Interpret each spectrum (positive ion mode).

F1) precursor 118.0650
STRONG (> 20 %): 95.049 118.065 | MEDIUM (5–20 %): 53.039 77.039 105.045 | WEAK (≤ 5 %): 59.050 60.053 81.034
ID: Tentative composition C8H8N+. Retention 205 s.

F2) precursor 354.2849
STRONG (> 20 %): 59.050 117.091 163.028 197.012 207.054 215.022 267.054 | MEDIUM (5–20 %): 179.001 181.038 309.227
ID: Neutral losses: C2H7N to 309.227. Ion formula C17H40NO6+; adduct and structure open. A better scan would help confirm this. Retention 205 s.

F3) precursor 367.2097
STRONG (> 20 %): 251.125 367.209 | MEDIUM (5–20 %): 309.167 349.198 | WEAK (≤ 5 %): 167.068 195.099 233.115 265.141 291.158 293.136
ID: Neutral losses: H2O to 349.198. Likely formula C18H32O6 ([M+Na]+, ion C18H32NaO6+). Retention 208 s.

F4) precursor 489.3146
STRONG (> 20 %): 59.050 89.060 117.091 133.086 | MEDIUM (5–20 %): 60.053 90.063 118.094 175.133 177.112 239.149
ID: Fragments with one fitting formula: 133.086 C6H13O3+, 89.060 C4H9O2+, 59.050 C3H7O+. Commonly read as 133.086 (polyethylene glycol unit), 89.060 (polyethylene glycol unit), though other structures fit. No formula scored well. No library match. Retention 212 s.

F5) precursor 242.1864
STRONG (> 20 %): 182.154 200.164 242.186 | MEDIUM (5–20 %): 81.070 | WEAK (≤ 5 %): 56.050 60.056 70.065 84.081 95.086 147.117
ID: Ion formula C12H24N3O2+; adduct and structure open. A better scan would help confirm this. Retention 213 s.

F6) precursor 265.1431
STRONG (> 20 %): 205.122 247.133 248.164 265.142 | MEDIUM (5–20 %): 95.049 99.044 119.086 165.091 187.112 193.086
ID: Neutral losses: H2O to 247.133, C2H4O2 to 205.122, C6H10O4 to 119.086. Ion formula C15H21O4+; adduct and structure open. Retention 213 s.
Candidates, with the chance of each: 0.16 artemisinin, CC1CCC2C(C)C(=O)OC3OC4(C)CCC1C32OO4 as [M+H-H2O]+; 0.03 3-Deoxy-11,13-dihydroisosecotanapartholide, CC(=O)CCC1C(C)C(=O)OC1C1=C(C)CCC1=O as [M+H]+; 0.81 none of these

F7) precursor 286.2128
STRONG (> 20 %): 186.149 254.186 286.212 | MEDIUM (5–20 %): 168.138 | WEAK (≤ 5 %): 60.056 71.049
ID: Neutral losses: CH4O to 254.186. Tentative composition C14H28N3O3+. A better scan would help confirm this. Retention 216 s.

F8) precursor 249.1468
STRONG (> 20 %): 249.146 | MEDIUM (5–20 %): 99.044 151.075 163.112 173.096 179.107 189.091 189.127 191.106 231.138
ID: Fragments with one fitting formula: 163.112 C11H15O+, 151.075 C9H11O2+, 99.044 C5H7O2+. No formula scored well. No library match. Retention 216 s.

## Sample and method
Source given for the study: environmental samples
Mass spectrometer: Q Exactive
Preparation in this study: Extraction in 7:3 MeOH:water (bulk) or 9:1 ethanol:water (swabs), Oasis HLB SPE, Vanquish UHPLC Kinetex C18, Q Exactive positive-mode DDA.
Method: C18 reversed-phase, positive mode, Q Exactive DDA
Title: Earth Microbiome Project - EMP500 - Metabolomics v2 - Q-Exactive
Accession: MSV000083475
